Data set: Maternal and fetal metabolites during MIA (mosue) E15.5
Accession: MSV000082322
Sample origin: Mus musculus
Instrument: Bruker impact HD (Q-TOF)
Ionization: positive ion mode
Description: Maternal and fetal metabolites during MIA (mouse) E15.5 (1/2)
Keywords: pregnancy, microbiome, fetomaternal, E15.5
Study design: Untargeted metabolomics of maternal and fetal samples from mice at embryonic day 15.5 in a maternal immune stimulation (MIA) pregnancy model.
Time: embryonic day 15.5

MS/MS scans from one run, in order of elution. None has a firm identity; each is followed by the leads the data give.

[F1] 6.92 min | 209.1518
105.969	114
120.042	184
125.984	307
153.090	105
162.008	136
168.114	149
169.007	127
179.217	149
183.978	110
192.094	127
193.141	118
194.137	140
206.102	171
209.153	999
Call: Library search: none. No confident formula. Mass differences fit C4H8 to 153.090.

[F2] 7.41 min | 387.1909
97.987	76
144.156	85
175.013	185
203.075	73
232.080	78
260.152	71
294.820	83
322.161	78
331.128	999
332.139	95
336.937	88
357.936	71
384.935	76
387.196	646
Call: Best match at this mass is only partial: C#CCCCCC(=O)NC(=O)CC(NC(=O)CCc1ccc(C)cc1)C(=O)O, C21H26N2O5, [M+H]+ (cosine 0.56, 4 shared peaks). Formula candidates: C21H27N2O5+, score 0.16. Mass differences fit C4H8 to 331.128.

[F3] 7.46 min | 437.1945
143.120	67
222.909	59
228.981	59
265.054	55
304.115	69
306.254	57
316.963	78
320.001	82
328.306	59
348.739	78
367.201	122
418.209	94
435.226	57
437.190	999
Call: Ion formula probably C24H30NaO6+. This ion alone may not settle the call.

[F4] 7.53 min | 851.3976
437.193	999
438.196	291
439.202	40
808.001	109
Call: Ion formula probably C48H60NaO12+. (p = 0.79)

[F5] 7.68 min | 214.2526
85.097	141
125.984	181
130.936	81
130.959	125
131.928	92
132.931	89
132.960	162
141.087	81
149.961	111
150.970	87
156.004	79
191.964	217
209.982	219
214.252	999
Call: Ion formula probably C14H32N+.

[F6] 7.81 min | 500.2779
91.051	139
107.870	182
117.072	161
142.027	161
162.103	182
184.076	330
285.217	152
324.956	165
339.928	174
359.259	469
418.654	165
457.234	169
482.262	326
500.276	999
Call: Ion formula C25H43NO7P+; adduct and structure open. A better scan would help confirm this.

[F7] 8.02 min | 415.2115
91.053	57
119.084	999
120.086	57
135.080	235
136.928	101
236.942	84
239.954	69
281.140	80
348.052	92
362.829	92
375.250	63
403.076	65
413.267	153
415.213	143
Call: Ion formula probably C24H31O6+. A better scan would help confirm this. (p = 0.84).
Annotated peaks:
  415.213 C24H31O6+ precursor
  135.080 C9H11O+
  119.084 C9H11+
  91.053 C7H7+

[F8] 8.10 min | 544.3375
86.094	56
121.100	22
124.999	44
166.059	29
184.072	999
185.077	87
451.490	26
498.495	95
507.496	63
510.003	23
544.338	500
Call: Ion C28H51NO7P+, likely [M+H]+ of C28H50NO7P; structure open. A better scan would help confirm this. (p = 0.74).
Annotated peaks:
  544.338 C28H51NO7P+ precursor
  184.072 C5H15NO4P+
  124.999 C2H6O4P+

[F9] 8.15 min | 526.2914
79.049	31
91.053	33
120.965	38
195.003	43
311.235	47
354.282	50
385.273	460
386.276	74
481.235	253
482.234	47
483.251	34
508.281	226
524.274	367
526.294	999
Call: Ion C27H45NO7P+, likely [M+H]+ of C27H44NO7P; structure open. (p = 0.94).
Annotated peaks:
  526.294 C27H45NO7P+ precursor
  508.281 C27H43NO6P+ (loss of H2O)
  483.251 C25H40O7P+ (loss of C2H5N)
  481.235 C25H38O7P+ (loss of C2H7N)
  385.273 C25H37O3+ (loss of C2H8NO4P)
  195.003 C5H8O6P+
  91.053 C7H7+

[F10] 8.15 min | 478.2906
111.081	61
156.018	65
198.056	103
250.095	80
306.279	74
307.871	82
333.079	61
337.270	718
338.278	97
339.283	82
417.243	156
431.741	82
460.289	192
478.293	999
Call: Ion formula probably C23H45NO7P+. Likely class: Glycerophospholipids. (p = 0.82).
Annotated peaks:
  478.293 C23H45NO7P+ precursor
  338.278 C17H41NO3P+ (loss of C6H4O4)
  337.270 C21H37O3+ (loss of C2H8NO4P)
  306.279 C20H36NO+ (loss of C3H9O6P)
  111.081 C7H11O+

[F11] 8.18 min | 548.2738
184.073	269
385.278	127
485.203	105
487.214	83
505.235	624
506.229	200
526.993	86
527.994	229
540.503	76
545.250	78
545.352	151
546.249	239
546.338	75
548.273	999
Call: Ion formula probably C27H44NNaO7P+. This ion alone may not settle the call.

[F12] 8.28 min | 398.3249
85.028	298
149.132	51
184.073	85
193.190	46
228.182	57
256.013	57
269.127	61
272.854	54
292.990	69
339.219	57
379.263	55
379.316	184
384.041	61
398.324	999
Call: Ion formula probably C23H44NO4+.

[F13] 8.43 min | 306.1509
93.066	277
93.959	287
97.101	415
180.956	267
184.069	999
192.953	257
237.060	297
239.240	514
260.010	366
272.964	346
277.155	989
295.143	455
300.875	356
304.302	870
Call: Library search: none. No confident formula.

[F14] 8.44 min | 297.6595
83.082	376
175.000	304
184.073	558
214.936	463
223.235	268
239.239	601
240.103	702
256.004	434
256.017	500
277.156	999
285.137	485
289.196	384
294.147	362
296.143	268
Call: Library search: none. No confident formula.

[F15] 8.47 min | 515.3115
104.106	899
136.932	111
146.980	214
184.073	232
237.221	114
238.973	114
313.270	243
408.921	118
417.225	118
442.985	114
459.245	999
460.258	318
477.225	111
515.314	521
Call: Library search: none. No confident formula. Mass differences fit C4H8 to 459.245.

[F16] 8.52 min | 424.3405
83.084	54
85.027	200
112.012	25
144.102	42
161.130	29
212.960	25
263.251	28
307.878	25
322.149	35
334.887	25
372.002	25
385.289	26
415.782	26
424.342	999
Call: Ion formula probably C25H46NO4+.

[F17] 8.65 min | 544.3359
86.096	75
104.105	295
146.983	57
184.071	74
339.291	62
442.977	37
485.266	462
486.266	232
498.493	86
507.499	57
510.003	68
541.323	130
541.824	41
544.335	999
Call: Ion formula probably C26H52NNaO7P+.

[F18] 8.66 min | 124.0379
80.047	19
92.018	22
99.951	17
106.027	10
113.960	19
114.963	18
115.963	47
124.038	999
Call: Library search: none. No confident formula. Mass differences fit H2O to 106.027, CO2 to 80.047.

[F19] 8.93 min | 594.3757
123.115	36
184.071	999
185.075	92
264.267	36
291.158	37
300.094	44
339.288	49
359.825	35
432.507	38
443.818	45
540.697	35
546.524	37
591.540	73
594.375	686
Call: Ion C29H57NO9P+, likely [M+H]+ of C29H56NO9P; structure open. (p = 0.82).
Annotated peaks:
  594.375 C29H57NO9P+ precursor
  339.288 C21H39O3+
  184.071 C5H15NO4P+

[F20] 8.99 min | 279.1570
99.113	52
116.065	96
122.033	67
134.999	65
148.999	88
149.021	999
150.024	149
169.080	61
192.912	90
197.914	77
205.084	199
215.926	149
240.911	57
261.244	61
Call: Tentatively Dibutyl phthalate, CCCCOC(=O)c1ccccc1C(=O)OCCCC or a related isomer (C16H22O4, [M+H]+). (p = 0.67).
Possible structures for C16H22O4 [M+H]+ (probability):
  26% Dibutyl phthalate, CCCCOC(=O)c1ccccc1C(=O)OCCCC
  9% Butyl isobutyl phthalate, CCCCOC(=O)c1ccccc1C(=O)OCC(C)C
  65% none of these
Annotated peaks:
  205.084 C12H13O3+ (loss of C4H10O)
  149.021 C8H5O3+ (loss of C8H18O)

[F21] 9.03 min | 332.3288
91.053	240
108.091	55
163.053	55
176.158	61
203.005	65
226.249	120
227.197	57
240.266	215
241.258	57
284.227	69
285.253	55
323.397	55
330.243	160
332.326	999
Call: Tentatively Benzyl-dimethyl-tetradecylammonium, CCCCCCCCCCCCCC[N+](C)(C)Cc1ccccc1 or a related isomer (C23H42N, [M]+).

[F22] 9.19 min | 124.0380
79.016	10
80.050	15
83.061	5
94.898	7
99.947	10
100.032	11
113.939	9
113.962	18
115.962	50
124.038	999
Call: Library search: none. No confident formula. Mass differences fit CH3NO to 79.016.

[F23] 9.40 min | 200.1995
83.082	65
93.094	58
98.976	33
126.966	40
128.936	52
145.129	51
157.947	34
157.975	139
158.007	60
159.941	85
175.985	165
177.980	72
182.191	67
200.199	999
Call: Ion formula probably C12H26NO+. A better scan would help confirm this.

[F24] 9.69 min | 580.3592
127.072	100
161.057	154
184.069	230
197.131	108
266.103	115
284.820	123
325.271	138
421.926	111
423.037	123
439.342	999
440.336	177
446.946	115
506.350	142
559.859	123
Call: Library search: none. No confident formula. Mass differences fit C2H8NO4P to 439.342.

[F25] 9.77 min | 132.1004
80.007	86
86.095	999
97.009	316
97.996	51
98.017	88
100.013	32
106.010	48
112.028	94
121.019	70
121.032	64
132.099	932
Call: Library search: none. No confident formula. Mass differences fit CH2O2 to 86.095.

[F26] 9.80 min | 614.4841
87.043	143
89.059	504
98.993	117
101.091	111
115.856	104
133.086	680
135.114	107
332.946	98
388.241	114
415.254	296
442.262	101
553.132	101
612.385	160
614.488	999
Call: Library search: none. No confident formula.

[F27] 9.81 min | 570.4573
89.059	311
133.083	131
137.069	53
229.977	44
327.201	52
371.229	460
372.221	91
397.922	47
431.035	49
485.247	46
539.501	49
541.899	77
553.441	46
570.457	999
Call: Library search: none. No confident formula.

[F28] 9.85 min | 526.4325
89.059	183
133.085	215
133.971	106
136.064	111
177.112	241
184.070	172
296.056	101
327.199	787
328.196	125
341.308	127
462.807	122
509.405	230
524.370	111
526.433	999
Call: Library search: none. No confident formula. Mass differences fit NH3 to 509.405.

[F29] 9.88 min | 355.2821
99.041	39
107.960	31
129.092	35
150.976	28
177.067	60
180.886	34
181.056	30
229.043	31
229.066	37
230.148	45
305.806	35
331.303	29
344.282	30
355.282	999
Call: Ion formula C21H39O4+; adduct and structure open. A better scan would help confirm this.
